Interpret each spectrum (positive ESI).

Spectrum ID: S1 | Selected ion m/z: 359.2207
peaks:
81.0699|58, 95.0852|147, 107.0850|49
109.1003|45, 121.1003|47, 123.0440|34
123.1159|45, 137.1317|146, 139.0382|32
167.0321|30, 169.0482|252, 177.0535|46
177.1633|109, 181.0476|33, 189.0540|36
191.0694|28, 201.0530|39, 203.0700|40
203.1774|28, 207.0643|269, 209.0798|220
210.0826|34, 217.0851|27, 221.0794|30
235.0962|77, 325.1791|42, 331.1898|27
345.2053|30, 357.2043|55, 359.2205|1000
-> C22H31O4+; most likely C22H30O4 as [M+H]+. No structure assigned. Confidence 0.84. Retention time: 10.1 min.
Fragment ions: m/z 359.2205 precursor | m/z 345.2053 C21H29O4+ (CH2 lost) | m/z 331.1898 C20H27O4+ (C2H4 lost) | m/z 325.1791 C21H25O3+ (CH6O lost) | m/z 235.0962 C13H15O4+ (C9H16 lost) | m/z 221.0794 C12H13O4+ (C10H18 lost) | m/z 217.0851 C13H13O3+ (C9H18O lost) | m/z 209.0798 C11H13O4+ (C11H18 lost) | m/z 207.0643 C11H11O4+ (C11H20 lost) | m/z 203.1774 C15H23+ (C7H8O4 lost) | m/z 203.0700 C12H11O3+ (C10H20O lost) | m/z 201.0530 C12H9O3+ (C10H22O lost) | m/z 191.0694 C11H11O3+ (C11H20O lost) | m/z 189.0540 C11H9O3+ (C11H22O lost) | m/z 181.0476 C9H9O4+ (C13H22 lost) | m/z 177.0535 C10H9O3+ (C12H22O lost) | m/z 169.0482 C8H9O4+ (C14H22 lost) | m/z 167.0321 C8H7O4+ (C14H24 lost) | m/z 139.0382 C7H7O3+ | m/z 123.1159 C9H15+ | m/z 123.0440 C7H7O2+ | m/z 121.1003 C9H13+ | m/z 109.1003 C8H13+ | m/z 107.0850 C8H11+ | m/z 95.0852 C7H11+ | m/z 81.0699 C6H9+

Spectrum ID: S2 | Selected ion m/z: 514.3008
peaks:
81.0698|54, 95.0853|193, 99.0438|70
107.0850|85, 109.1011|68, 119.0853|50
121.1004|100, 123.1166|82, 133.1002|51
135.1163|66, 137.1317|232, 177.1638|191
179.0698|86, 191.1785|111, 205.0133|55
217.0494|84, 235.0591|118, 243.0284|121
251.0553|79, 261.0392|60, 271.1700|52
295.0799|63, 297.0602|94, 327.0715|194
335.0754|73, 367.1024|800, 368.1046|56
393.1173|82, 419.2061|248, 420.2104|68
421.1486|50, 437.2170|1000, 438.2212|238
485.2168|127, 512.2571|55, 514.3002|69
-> Low-mass fragments fit 135.1163 C10H15+, 123.1166 C9H15+, 109.1011 C8H13+, 107.0850 C8H11+, 95.0853 C7H11+, 81.0698 C6H9+. Retention time: 9.7 min.

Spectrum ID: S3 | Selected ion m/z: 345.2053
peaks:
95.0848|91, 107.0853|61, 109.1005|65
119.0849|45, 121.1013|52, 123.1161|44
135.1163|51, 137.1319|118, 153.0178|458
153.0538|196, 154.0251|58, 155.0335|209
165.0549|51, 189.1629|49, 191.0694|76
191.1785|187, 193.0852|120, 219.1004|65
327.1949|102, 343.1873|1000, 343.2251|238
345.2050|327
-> Composition C21H29O4+; not identified further. Confidence 0.99. Retention time: 10.0 min.
Fragment ions: m/z 345.2050 precursor | m/z 327.1949 C21H27O3+ (H2O lost) | m/z 219.1004 C13H15O3+ (C8H14O lost) | m/z 193.0852 C11H13O3+ (C10H16O lost) | m/z 191.1785 C14H23+ (C7H6O4 lost) | m/z 191.0694 C11H11O3+ (C10H18O lost) | m/z 189.1629 C14H21+ (C7H8O4 lost) | m/z 165.0549 C9H9O3+ (C12H20O lost) | m/z 155.0335 C7H7O4+ (C14H22 lost) | m/z 153.0538 C8H9O3+ (C13H20O lost) | m/z 153.0178 C7H5O4+ (C14H24 lost) | m/z 135.1163 C10H15+ | m/z 123.1161 C9H15+ | m/z 121.1013 C9H13+ | m/z 119.0849 C9H11+ | m/z 109.1005 C8H13+ | m/z 107.0853 C8H11+ | m/z 95.0848 C7H11+

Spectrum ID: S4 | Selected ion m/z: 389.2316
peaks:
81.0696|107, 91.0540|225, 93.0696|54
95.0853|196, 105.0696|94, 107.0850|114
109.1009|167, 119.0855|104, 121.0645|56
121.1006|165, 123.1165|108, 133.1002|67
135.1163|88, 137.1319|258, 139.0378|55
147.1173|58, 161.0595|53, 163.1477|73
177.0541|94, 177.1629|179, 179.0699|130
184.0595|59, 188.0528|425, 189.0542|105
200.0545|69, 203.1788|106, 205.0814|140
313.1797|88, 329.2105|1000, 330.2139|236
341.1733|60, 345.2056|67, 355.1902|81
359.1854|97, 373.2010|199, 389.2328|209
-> Losses from the precursor: C2H4O2 to 329.2105. Low-mass fragments fit 163.1477 C12H19+, 147.1173 C11H15+, 135.1163 C10H15+, 123.1165 C9H15+, 121.1006 C9H13+, 119.0855 C9H11+, 109.1009 C8H13+, 107.0850 C8H11+, 105.0696 C8H9+, 95.0853 C7H11+, 93.0696 C7H9+, 91.0540 C7H7+, 81.0696 C6H9+. Possible markers: 91.0540 (benzyl or tropylium). Retention time: 10.5 min.

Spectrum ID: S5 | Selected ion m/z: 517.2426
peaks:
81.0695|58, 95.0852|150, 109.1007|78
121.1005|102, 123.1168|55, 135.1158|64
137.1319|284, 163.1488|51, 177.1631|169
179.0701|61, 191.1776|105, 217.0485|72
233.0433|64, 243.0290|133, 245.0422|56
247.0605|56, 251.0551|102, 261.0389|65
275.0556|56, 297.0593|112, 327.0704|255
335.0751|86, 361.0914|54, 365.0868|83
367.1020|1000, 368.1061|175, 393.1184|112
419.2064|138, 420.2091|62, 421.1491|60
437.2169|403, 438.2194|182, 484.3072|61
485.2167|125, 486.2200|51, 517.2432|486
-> Losses from the precursor: CH4O to 485.2167. Low-mass fragments fit 163.1488 C12H19+, 123.1168 C9H15+, 121.1005 C9H13+, 109.1007 C8H13+, 95.0852 C7H11+, 81.0695 C6H9+. Retention time: 9.8 min.

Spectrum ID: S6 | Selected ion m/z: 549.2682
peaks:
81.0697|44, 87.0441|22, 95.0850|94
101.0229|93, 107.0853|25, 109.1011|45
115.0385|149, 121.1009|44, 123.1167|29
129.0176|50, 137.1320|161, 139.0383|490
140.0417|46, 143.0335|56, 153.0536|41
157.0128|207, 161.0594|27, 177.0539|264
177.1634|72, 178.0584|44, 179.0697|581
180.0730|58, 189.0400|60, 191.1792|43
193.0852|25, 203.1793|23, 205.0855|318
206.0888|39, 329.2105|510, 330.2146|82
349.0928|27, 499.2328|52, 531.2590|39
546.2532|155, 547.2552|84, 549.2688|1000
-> Ion formula probably C29H41O10+. Confidence 0.79. Retention time: 10.1 min.
Fragment ions: m/z 549.2688 precursor | m/z 531.2590 C29H39O9+ (H2O lost) | m/z 499.2328 C28H35O8+ (CH6O2 lost) | m/z 349.0928 C17H17O8+ | m/z 329.2105 C21H29O3+ | m/z 205.0855 C12H13O3+ | m/z 193.0852 C11H13O3+ | m/z 191.1792 C14H23+ | m/z 189.0400 C7H9O6+ | m/z 179.0697 C10H11O3+ | m/z 177.0539 C10H9O3+ | m/z 161.0594 C10H9O2+ | m/z 157.0128 C6H5O5+ | m/z 153.0536 C8H9O3+ | m/z 143.0335 C6H7O4+ | m/z 139.0383 C7H7O3+ | m/z 129.0176 C5H5O4+ | m/z 123.1167 C9H15+ | m/z 121.1009 C9H13+ | m/z 115.0385 C5H7O3+ | m/z 109.1011 C8H13+ | m/z 107.0853 C8H11+ | m/z 101.0229 C4H5O3+ | m/z 95.0850 C7H11+ | m/z 81.0697 C6H9+

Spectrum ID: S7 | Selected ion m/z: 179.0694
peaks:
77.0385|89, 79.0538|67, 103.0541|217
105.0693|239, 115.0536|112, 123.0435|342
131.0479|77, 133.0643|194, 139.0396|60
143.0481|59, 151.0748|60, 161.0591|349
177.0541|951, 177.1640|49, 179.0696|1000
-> Composition C10H11O3+; not identified further. Confidence 1.00. Retention time: 10.4 min.
Fragment ions: m/z 179.0696 precursor | m/z 161.0591 C10H9O2+ (H2O lost) | m/z 151.0748 C9H11O2+ (CO lost) | m/z 143.0481 C10H7O+ (2 H2O lost) | m/z 139.0396 C7H7O3+ (C3H4 lost) | m/z 133.0643 C9H9O+ (CH2O2 lost) | m/z 131.0479 C9H7O+ (CH4O2 lost) | m/z 123.0435 C7H7O2+ (C3H4O lost) | m/z 115.0536 C9H7+ (CH2O2 + H2O lost) | m/z 105.0693 C8H9+ (C2H2O3 lost) | m/z 103.0541 C8H7+ (C2H4O3 lost) | m/z 79.0538 C6H7+ (C4H4O3 lost) | m/z 77.0385 C6H5+ (C4H6O3 lost)

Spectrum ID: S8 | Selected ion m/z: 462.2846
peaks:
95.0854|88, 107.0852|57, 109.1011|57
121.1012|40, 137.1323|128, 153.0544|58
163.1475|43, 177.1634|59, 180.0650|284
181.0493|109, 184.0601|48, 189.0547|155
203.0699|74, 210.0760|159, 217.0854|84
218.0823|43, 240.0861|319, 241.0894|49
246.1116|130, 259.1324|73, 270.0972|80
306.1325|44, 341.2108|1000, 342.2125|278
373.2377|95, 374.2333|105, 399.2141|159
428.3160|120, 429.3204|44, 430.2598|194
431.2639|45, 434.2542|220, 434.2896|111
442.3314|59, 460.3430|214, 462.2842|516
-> Ion formula probably C26H40NO6+. Confidence 0.65. Retention time: 8.9 min.
Fragment ions: m/z 462.2842 precursor | m/z 434.2896 C25H40NO5+ (CO lost) | m/z 434.2542 C24H36NO6+ (C2H4 lost) | m/z 430.2598 C25H36NO5+ (CH4O lost) | m/z 399.2141 C24H31O5+ (C2H9NO lost) | m/z 374.2333 C22H32NO4+ (C4H8O2 lost) | m/z 373.2377 C23H33O4+ (C3H7NO2 lost) | m/z 341.2108 C22H29O3+ (C4H11NO3 lost) | m/z 306.1325 C16H20NO5+ (C10H20O lost) | m/z 270.0972 C12H16NO6+ (C14H24 lost) | m/z 259.1324 C16H19O3+ | m/z 246.1116 C14H16NO3+ | m/z 240.0861 C11H14NO5+ | m/z 218.0823 C12H12NO3+ | m/z 217.0854 C13H13O3+ | m/z 210.0760 C10H12NO4+ | m/z 203.0699 C12H11O3+ | m/z 189.0547 C11H9O3+ | m/z 184.0601 C8H10NO4+ | m/z 181.0493 C9H9O4+ | m/z 180.0650 C9H10NO3+ | m/z 163.1475 C12H19+ | m/z 153.0544 C8H9O3+ | m/z 121.1012 C9H13+ | m/z 109.1011 C8H13+ | m/z 107.0852 C8H11+ | m/z 95.0854 C7H11+

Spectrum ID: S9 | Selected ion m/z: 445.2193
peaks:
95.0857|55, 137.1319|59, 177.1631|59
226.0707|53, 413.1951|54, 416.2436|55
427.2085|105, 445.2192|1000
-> Ion formula probably C23H34NaO7+. A better scan would help confirm this. Confidence 0.82. Retention time: 9.8 min.
Candidates for C23H34O7 [M+Na]+, with the chance of each: COCC1C(=O)C23C(O)CC4C(C)(COC(C)=O)CCCC4(C)C2C(=O)CC1C3O (0.11) | none of these (0.89)
Fragment ions: m/z 445.2192 precursor | m/z 427.2085 C23H32NaO6+ (H2O lost) | m/z 413.1951 C22H30NaO6+ (CH4O lost) | m/z 95.0857 C7H11+

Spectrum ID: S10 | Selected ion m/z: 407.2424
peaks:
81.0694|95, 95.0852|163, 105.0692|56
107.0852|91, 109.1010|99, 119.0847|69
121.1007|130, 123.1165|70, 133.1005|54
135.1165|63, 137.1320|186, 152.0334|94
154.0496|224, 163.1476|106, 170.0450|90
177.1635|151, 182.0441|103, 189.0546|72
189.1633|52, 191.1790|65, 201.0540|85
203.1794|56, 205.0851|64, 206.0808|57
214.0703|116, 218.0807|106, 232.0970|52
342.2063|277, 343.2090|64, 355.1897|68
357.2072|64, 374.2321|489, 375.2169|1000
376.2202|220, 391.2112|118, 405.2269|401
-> Ion formula probably C23H35O6+. Retention time: 10.2 min.

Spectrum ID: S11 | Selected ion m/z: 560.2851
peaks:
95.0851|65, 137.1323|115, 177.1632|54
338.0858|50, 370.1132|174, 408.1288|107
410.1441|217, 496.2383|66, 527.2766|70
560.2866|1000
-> Low-mass fragments fit 95.0851 C7H11+. Retention time: 9.3 min.

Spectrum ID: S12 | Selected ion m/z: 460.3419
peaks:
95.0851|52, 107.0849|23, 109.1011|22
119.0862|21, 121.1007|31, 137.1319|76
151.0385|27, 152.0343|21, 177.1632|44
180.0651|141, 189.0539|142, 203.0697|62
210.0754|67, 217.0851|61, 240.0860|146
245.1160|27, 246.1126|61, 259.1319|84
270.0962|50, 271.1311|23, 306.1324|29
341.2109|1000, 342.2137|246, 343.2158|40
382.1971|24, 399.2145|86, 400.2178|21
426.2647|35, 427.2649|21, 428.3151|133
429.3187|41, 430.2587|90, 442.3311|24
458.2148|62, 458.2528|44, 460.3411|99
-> Losses from the precursor: CH4O to 428.3151. Low-mass fragments fit 95.0851 C7H11+. Retention time: 9.0 min.

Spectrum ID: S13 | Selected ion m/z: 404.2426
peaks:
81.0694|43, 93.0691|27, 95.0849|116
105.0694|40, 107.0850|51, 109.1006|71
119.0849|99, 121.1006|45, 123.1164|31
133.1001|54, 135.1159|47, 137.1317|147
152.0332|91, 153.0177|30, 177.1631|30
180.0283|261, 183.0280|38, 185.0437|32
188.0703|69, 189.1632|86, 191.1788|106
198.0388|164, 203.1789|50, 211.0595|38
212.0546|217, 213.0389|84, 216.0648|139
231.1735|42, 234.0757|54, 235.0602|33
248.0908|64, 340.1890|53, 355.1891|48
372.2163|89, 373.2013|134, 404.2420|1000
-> Ranked ion formulas (unconfirmed): C23H34NO5+, score 0.61. Assuming C23H34NO5+: assigned ions: 373.2013 C22H29O5+, 372.2163 C22H30NO4+, 355.1891 C22H27O4+, 340.1890 C21H26NO3+, 248.0908 C13H14NO4+, 235.0602 C12H11O5+, 234.0757 C12H12NO4+, 231.1735 C16H23O+, 216.0648 C12H10NO3+, 212.0546 C9H10NO5+, 211.0595 C10H11O5+, 203.1789 C15H23+, 198.0388 C8H8NO5+, 191.1788 C14H23+, 189.1632 C14H21+, 188.0703 C11H10NO2+, 185.0437 C8H9O5+, 183.0280 C8H7O5+, 180.0283 C8H6NO4+, 153.0177 C7H5O4+, 152.0332 C7H6NO3+, 135.1159 C10H15+, 133.1001 C10H13+, 123.1164 C9H15+, 121.1006 C9H13+, 119.0849 C9H11+, 109.1006 C8H13+, 107.0850 C8H11+, 105.0694 C8H9+, 95.0849 C7H11+, 93.0691 C7H9+, 81.0694 C6H9+. Losses from the precursor: CH5N to 373.2013, CH4O to 372.2163. Retention time: 9.6 min.

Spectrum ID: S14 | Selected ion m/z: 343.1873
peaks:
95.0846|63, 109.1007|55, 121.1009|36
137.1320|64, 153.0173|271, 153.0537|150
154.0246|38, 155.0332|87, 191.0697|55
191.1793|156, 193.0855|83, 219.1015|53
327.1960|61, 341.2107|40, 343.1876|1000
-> Ion formula probably C17H23N6O2+. This spectrum alone may not be enough to confirm it. Confidence 0.51. Retention time: 10.0 min.
Candidates for C17H22N6O2 [M+H]+, with the chance of each: NC(N)=NCCCC1NC(=O)C(Cc2c[nH]c3ccccc23)NC1=O (0.18) | none of these (0.82)
Fragment ions: m/z 343.1876 precursor | m/z 121.1009 C9H13+ | m/z 109.1007 C8H13+ | m/z 95.0846 C7H11+

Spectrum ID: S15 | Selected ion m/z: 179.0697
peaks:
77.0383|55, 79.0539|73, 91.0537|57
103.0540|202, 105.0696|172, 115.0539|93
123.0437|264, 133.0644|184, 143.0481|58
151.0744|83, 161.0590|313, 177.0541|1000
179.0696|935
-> Composition C10H11O3+; not identified further. Confidence 1.00. Retention time: 9.2 min.
Fragment ions: m/z 179.0696 precursor | m/z 161.0590 C10H9O2+ (H2O lost) | m/z 151.0744 C9H11O2+ (CO lost) | m/z 143.0481 C10H7O+ (2 H2O lost) | m/z 133.0644 C9H9O+ (CH2O2 lost) | m/z 123.0437 C7H7O2+ (C3H4O lost) | m/z 115.0539 C9H7+ (CH2O2 + H2O lost) | m/z 105.0696 C8H9+ (C2H2O3 lost) | m/z 103.0540 C8H7+ (C2H4O3 lost) | m/z 91.0537 C7H7+ (C3H4O3 lost) | m/z 79.0539 C6H7+ (C4H4O3 lost) | m/z 77.0383 C6H5+ (C4H6O3 lost)

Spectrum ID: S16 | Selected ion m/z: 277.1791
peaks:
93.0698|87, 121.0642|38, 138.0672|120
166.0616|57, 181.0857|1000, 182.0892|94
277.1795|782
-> Ion formula probably C17H25O3+. Confidence 0.65. Retention time: 9.3 min.
Fragment ions: m/z 277.1795 precursor | m/z 181.0857 C10H13O3+ (C7H12 lost) | m/z 93.0698 C7H9+ (C10H16O3 lost)

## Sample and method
Sample origin: Ircinia (sponge)
Study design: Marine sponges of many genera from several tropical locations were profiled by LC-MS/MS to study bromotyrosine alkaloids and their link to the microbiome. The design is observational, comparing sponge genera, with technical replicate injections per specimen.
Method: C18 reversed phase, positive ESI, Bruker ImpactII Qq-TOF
Setting: Solomon Islands
Extract: dichloromethane-methanol (1:1)
Material: frozen sponge tissue
Title: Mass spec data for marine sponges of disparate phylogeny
Keywords: Marine sponge, Natural products
